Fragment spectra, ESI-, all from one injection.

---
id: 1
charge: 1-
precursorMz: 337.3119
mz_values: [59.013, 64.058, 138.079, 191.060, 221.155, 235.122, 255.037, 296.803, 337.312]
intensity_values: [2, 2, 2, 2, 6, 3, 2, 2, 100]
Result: Tentative composition C22H41O2-. A better scan would help confirm this. Elutes at 11.9 min. Energy setting: 40.

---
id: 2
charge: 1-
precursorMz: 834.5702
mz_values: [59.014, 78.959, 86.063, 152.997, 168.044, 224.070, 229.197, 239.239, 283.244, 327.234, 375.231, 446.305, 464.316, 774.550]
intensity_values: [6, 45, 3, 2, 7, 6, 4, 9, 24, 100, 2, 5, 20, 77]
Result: Probably PC O-38:7, C46H80NO7P, as [M+HCOO]-. Estimated probability 0.75. Elutes at 12.0 min. Energy setting: 40.
Assigned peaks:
m/z 774.550 C45H77NO7P- (C2H4O2 lost)
m/z 283.244 C21H31-
m/z 239.239 C16H31O-
m/z 229.197 C17H25-
m/z 224.070 C7H15NO5P-
m/z 168.044 C4H11NO4P-
m/z 78.959 O3P-
m/z 59.014 C2H3O2-

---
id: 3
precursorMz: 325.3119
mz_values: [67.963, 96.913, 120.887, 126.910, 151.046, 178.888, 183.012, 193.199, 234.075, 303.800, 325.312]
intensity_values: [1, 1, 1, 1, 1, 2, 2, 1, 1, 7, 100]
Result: Tentative composition C21H41O2-. Elutes at 12.0 min. Energy setting: 40.

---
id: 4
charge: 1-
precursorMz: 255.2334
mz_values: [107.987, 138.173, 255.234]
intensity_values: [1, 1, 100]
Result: Composition C16H31O2-; not identified further. A better scan would help confirm this. Elutes at 12.1 min. Energy setting: 40.

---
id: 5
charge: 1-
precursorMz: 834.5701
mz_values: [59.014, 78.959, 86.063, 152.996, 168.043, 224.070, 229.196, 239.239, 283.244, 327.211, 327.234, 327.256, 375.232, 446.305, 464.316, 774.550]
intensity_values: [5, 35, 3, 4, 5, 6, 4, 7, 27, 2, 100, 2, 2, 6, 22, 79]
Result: Probably PC O-38:7, C46H80NO7P, as [M+HCOO]-. Estimated probability 0.75. Elutes at 12.1 min. Energy setting: 40.
Assigned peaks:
m/z 774.550 C45H77NO7P- (C2H4O2 lost)
m/z 283.244 C21H31-
m/z 239.239 C16H31O-
m/z 224.070 C7H15NO5P-
m/z 168.043 C4H11NO4P-
m/z 78.959 O3P-
m/z 59.014 C2H3O2-

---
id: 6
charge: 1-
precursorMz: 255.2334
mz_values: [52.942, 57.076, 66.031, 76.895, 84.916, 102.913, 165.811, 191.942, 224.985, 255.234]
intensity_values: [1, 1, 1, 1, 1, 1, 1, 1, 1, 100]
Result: Tentative composition C16H31O2-. May be an in-source fragment. Elutes at 12.1 min. Energy setting: 40.

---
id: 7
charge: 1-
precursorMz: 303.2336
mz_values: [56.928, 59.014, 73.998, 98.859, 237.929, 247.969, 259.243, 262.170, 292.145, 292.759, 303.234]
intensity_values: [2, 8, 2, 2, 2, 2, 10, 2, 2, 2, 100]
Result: Tentative composition C20H31O2-. May be an in-source fragment. Estimated probability 0.88. Elutes at 12.2 min. Energy setting: 40.
Assigned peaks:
m/z 303.234 C20H31O2- (precursor)
m/z 259.243 C19H31- (CO2 lost)
m/z 59.014 C2H3O2-

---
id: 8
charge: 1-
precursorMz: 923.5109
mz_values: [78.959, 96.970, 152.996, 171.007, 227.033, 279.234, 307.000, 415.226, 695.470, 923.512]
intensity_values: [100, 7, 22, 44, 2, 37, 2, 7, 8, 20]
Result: C45H81O15P2-; most likely C45H82O15P2 as [M-H]-. No structure assigned. Estimated probability 0.87. Elutes at 12.2 min. Energy setting: 40.
Assigned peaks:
m/z 923.512 C45H81O15P2- (precursor)
m/z 279.234 C18H31O2-
m/z 171.007 C3H8O6P-
m/z 152.996 C3H6O5P-
m/z 96.970 H2O4P-
m/z 78.959 O3P-
Candidates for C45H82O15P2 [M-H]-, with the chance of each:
CCCCCC=CCC=CCCCCCCCC(=O)OCC(COP(=O)(O)OCC(O)COP(=O)(O)OCC(O)CO)OC(=O)CCCCCCCC=CCC=CCCCCC (in silico), p=0.20
CCCCCC=CCC=CCCCCCCCC(=O)OCC(O)COP(=O)(O)OCC(O)COP(=O)(O)OCC(O)COC(=O)CCCCCCCC=CCC=CCCCCC, p=0.09
something else, p=0.71

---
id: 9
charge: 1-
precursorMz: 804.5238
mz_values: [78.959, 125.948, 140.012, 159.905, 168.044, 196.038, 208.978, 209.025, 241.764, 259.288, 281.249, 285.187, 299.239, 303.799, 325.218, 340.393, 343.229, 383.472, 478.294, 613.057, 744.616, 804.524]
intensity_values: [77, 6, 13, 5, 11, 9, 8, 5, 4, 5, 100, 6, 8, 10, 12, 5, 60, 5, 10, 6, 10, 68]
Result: Probably PE 40:7;O, C45H76NO9P, as [M-H]-. Estimated probability 0.89. Elutes at 12.2 min. Energy setting: 40.
Assigned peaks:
m/z 804.524 C45H75NO9P- (precursor)
m/z 340.393 C23H50N-
m/z 299.239 C21H31O-
m/z 281.249 C18H33O2-
m/z 196.038 C5H11NO5P-
m/z 168.044 C4H11NO4P-
m/z 140.012 C2H7NO4P-
m/z 78.959 O3P-

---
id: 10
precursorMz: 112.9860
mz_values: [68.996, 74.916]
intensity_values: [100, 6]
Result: Likely Trifluoroacetic acid, O=C(O)C(F)(F)F (C2HF3O2, [M-H]-). A better scan would help confirm this. Estimated probability 0.77. Elutes at 12.2 min. Energy setting: 40.
Assigned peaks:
m/z 68.996 CF3- (CO2 lost)
Candidates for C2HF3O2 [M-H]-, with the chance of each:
Trifluoroacetic acid, O=C(O)C(F)(F)F, p=0.77
something else, p=0.23

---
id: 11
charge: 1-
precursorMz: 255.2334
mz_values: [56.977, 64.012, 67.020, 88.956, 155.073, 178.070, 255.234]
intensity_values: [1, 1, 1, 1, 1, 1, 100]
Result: Tentative composition C16H31O2-. May be an in-source fragment. Elutes at 12.2 min. Energy setting: 40.

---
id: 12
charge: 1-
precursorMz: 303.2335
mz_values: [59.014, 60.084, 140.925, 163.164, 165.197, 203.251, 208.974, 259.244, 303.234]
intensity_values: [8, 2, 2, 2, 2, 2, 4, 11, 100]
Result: Tentative composition C20H31O2-. May be an in-source fragment. Estimated probability 0.90. Elutes at 12.3 min. Energy setting: 40.
Assigned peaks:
m/z 303.234 C20H31O2- (precursor)
m/z 259.244 C19H31- (CO2 lost)
m/z 59.014 C2H3O2-

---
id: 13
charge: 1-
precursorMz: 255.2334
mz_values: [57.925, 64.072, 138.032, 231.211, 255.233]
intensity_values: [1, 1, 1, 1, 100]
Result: Tentative composition C16H31O2-. May be an in-source fragment. Elutes at 12.3 min. Energy setting: 40.

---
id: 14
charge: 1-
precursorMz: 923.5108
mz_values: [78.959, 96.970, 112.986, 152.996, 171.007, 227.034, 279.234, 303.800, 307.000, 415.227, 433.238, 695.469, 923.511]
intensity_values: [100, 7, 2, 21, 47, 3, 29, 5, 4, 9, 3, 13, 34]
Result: C45H81O15P2-; most likely C45H82O15P2 as [M-H]-. No structure assigned. Estimated probability 0.87. Elutes at 12.3 min. Energy setting: 40.
Assigned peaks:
m/z 923.511 C45H81O15P2- (precursor)
m/z 279.234 C18H31O2-
m/z 171.007 C3H8O6P-
m/z 152.996 C3H6O5P-
m/z 96.970 H2O4P-
m/z 78.959 O3P-
Candidates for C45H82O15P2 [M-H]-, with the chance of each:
CCCCCC=CCC=CCCCCCCCC(=O)OCC(COP(=O)(O)OCC(O)COP(=O)(O)OCC(O)CO)OC(=O)CCCCCCCC=CCC=CCCCCC (in silico), p=0.20
CCCCCC=CCC=CCCCCCCCC(=O)OCC(O)COP(=O)(O)OCC(O)COP(=O)(O)OCC(O)COC(=O)CCCCCCCC=CCC=CCCCCC, p=0.09
something else, p=0.71

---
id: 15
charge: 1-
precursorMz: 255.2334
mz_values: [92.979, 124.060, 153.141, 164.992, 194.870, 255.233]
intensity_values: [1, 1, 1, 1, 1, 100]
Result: Tentative composition C16H31O2-. May be an in-source fragment. Elutes at 12.3 min. Energy setting: 40.

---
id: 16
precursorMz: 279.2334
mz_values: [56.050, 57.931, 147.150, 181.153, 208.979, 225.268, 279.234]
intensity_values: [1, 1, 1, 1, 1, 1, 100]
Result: Tentative composition C18H31O2-. May be an in-source fragment. Elutes at 12.4 min. Energy setting: 40.

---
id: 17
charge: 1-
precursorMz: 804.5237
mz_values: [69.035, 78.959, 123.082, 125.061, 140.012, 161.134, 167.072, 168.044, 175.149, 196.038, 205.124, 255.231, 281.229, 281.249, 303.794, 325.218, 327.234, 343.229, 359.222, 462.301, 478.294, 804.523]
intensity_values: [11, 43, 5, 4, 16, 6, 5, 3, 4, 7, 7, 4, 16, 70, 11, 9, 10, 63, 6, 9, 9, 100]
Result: Probably PE 40:7;O, C45H76NO9P, as [M-H]-. Estimated probability 0.89. Elutes at 12.4 min. Energy setting: 40.
Assigned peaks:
m/z 804.523 C45H75NO9P- (precursor)
m/z 281.249 C18H33O2-
m/z 281.229 C21H29-
m/z 255.231 C16H31O2-
m/z 205.124 C13H17O2-
m/z 196.038 C5H11NO5P-
m/z 175.149 C13H19-
m/z 168.044 C4H11NO4P-
m/z 167.072 C9H11O3-
m/z 161.134 C12H17-
m/z 140.012 C2H7NO4P-
m/z 125.061 C7H9O2-
m/z 123.082 C8H11O-
m/z 78.959 O3P-
m/z 69.035 C4H5O-

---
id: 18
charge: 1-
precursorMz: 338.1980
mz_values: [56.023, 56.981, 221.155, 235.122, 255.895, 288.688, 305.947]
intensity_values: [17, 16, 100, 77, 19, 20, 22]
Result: Tentative formulas, best first: C18H28NO5- (score 0.35, explains 46%). Elutes at 12.4 min. Energy setting: 40.

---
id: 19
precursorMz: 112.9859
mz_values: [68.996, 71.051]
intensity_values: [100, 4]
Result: Tentatively Trifluoroacetic acid, O=C(O)C(F)(F)F (C2HF3O2, [M-H]-). A better scan would help confirm this. Estimated probability 0.51. Elutes at 12.4 min. Energy setting: 40.
Assigned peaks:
m/z 68.996 CF3- (CO2 lost)
Candidates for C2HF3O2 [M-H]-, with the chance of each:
Trifluoroacetic acid, O=C(O)C(F)(F)F, p=0.51
2,2-difluoro-2-hydroxyacetyl fluoride, O=C(F)C(O)(F)F, p=0.07
3,3,4-trifluorodioxetane, FC1OOC1(F)F, p=0.03
something else, p=0.39

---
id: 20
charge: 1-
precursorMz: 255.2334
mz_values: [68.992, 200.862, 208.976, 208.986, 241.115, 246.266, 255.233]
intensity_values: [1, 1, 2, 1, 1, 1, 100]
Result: Tentative composition C16H31O2-. May be an in-source fragment. Elutes at 12.4 min. Energy setting: 40.

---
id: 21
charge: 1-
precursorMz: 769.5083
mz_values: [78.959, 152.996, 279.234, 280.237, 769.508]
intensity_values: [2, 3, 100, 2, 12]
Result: C42H74O10P-; most likely C42H75O10P as [M-H]-. No structure assigned. Likely class: Glycerophospholipids. Estimated probability 0.98. Elutes at 12.4 min. Energy setting: 40.
Assigned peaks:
m/z 769.508 C42H74O10P- (precursor)
m/z 279.234 C18H31O2-

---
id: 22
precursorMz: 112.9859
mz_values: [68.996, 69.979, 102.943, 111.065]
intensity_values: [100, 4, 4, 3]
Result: Tentatively Trifluoroacetic acid, O=C(O)C(F)(F)F (C2HF3O2, [M-H]-). Estimated probability 0.56. Elutes at 12.5 min. Energy setting: 40.
Assigned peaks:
m/z 68.996 CF3- (CO2 lost)
Candidates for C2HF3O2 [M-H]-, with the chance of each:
Trifluoroacetic acid, O=C(O)C(F)(F)F, p=0.56
2,2-difluoro-2-hydroxyacetyl fluoride, O=C(F)C(O)(F)F, p=0.09
3,3,4-trifluorodioxetane, FC1OOC1(F)F, p=0.04
something else, p=0.31

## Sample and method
Source: Homo sapiens
MS platform: Thermo Q Exactive HF-X Orbitrap
Preparation in this study: Cells extracted with methanol:acetonitrile:water (2:2:1), dried, reconstituted in 50% methanol; UPLC BEH C18, positive and negative ESI, Q Exactive HF-X, full scan 70-1050 m/z with data-dependent MS/MS.
Treatment: beta-glucan plus physiologic carbon sources
Material: monocytes (cultured cells)
Method: reversed phase C18, negative mode
Sample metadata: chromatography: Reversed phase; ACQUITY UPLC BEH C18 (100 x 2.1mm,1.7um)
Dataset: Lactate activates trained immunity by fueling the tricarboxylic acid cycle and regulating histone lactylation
